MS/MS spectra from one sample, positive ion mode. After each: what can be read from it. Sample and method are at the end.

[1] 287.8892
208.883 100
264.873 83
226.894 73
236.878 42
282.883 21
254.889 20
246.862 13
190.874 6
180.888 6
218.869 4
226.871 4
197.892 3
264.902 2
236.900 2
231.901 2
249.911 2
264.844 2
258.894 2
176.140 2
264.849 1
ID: Likely inorganic or metal-containing ion. (p = 0.80). Observed at 722 s.

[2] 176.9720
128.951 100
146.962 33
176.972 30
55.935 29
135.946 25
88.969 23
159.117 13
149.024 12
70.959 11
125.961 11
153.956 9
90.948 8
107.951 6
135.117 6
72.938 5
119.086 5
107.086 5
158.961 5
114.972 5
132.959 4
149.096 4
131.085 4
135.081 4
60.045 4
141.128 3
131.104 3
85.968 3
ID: Likely inorganic or metal-containing ion. (p = 0.80). Observed at 725 s.

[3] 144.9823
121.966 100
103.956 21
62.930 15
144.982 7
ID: Likely inorganic or metal-containing ion. (p = 0.80). Observed at 656 s.

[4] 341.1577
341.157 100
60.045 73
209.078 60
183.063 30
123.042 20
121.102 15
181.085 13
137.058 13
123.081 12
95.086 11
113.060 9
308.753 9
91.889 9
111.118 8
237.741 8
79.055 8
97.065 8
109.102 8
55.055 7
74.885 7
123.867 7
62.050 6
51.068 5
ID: Ion C15H26NaO7+, likely [M+Na]+ of C15H26O7; structure open. (p = 0.75). Observed at 534 s.

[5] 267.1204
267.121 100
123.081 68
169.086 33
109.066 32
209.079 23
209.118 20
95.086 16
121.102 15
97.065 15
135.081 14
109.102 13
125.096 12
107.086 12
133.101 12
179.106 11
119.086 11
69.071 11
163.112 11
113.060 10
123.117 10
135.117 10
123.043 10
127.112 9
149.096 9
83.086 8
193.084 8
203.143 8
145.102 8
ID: Ion C12H20NaO5+, likely [M+Na]+ of C12H20O5; structure open. This scan alone may not settle the call. (p = 0.76). Observed at 523 s.

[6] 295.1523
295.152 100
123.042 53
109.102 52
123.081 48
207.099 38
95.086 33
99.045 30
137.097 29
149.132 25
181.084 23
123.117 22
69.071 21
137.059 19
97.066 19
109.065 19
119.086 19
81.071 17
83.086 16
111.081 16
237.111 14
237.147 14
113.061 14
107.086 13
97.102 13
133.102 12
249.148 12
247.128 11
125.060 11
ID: Mass differences fit CH2O2 to 249.148. Small ions: 123.081 C8H11O+, 109.102 C8H13+, 95.086 C7H11+. Candidate ion formulas, none certain: C14H22F3O3+, score 0.21. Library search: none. Observed at 513 s.

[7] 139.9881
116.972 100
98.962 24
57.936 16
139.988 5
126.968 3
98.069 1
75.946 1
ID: Likely inorganic or metal-containing ion. (p = 0.80). Observed at 545 s.

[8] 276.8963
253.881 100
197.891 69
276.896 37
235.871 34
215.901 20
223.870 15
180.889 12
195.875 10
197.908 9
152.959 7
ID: Likely inorganic or metal-containing ion. This scan alone may not settle the call. (p = 0.77). Observed at 726 s.

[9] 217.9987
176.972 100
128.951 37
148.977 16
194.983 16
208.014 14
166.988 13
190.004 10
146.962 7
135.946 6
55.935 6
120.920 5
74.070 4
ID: Likely inorganic or metal-containing ion. (p = 0.80). Observed at 734 s.

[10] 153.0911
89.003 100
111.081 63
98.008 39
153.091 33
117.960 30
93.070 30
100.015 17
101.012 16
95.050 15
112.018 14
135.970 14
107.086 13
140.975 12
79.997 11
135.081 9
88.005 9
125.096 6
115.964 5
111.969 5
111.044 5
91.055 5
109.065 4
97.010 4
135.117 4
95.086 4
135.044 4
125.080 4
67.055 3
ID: Mass differences fit C2H2O to 111.081, CH2O2 to 107.086, C2H4O2 to 93.070. The ion is C9H13O2+. Much of the strong signal is not assigned to this ion. Observed at 710 s.

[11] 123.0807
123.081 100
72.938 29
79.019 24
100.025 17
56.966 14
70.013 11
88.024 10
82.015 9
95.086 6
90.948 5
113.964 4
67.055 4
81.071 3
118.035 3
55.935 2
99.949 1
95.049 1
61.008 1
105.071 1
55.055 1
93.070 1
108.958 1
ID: Mass differences fit CO to 95.086, C2H2O to 81.071. Ion C8H11O+, likely [M+H]+ of C8H10O; structure open. Observed at 715 s.

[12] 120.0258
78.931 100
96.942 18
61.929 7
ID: Likely inorganic or metal-containing ion. This scan alone may not settle the call. (p = 0.78). Observed at 712 s.

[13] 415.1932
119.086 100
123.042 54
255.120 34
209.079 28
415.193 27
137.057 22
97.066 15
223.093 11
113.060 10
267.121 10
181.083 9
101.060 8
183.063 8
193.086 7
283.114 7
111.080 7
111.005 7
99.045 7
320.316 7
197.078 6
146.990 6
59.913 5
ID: Small ions: 119.086 C9H11+, 113.060 C6H9O2+, 97.066 C6H9O+. No formula scored well. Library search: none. Observed at 514 s.

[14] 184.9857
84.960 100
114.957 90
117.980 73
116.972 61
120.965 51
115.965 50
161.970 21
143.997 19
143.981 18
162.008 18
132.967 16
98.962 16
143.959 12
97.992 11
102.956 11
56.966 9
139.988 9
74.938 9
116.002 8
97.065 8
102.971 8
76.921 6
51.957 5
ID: Likely inorganic or metal-containing ion. (p = 0.80). Observed at 714 s.

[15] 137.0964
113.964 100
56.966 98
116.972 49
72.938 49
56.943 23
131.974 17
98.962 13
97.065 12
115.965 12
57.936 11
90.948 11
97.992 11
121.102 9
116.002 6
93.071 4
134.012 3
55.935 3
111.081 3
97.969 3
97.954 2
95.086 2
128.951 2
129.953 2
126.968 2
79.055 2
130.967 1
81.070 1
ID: The ion is C9H13O+. This scan alone may not settle the call. Much of the strong signal is not assigned to this ion. Observed at 716 s.

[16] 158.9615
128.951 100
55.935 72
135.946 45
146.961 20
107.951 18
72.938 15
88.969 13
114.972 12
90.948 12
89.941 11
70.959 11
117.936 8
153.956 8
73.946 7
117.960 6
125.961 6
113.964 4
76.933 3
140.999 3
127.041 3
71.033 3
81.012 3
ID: Likely inorganic or metal-containing ion. (p = 0.80). Observed at 737 s.

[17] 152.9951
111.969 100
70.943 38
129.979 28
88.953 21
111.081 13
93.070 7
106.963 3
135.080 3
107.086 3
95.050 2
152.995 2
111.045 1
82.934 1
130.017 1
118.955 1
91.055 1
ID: Likely inorganic or metal-containing ion. This scan alone may not settle the call. (p = 0.78). Observed at 724 s.

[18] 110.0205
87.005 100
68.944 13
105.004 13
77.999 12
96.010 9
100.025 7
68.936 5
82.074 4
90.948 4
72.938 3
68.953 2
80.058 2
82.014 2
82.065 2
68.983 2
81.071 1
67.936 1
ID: Likely magnesium adduct ion: MgC2H4N3O+. This scan alone may not settle the call. (p = 0.90). Observed at 736 s.

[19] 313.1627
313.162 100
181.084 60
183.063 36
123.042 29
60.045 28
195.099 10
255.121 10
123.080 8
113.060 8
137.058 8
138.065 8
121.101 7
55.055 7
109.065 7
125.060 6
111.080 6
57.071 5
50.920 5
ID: Ion C14H26NaO6+, likely [M+Na]+ of C14H26O6; structure open. This scan alone may not settle the call. (p = 0.73). Observed at 540 s.

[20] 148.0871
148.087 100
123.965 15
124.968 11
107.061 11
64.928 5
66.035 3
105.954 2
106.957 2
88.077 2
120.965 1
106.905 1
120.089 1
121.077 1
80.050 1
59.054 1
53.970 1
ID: Tentative composition C8H10N3+. Observed at 708 s.

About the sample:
Source: Homo sapiens
Instrument: Q Exactive
Preparation in this study: Fecal extracts analysed by C18 reversed-phase UHPLC, positive polarity LC-MS/MS on a Q Exactive.
Study design: Human fecal samples collected from participants at several sites over a series of study days, analysed by untargeted LC-MS/MS. This follow-up extends an earlier dataset; the design appears to be a time series per participant, with blanks, standards and wash runs for quality control.
Time: day 05
Method: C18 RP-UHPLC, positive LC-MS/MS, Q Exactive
Material: feces
Dataset: SEED - Hyperbaric Follow-Up Nov 2020
Keywords: human, fecal
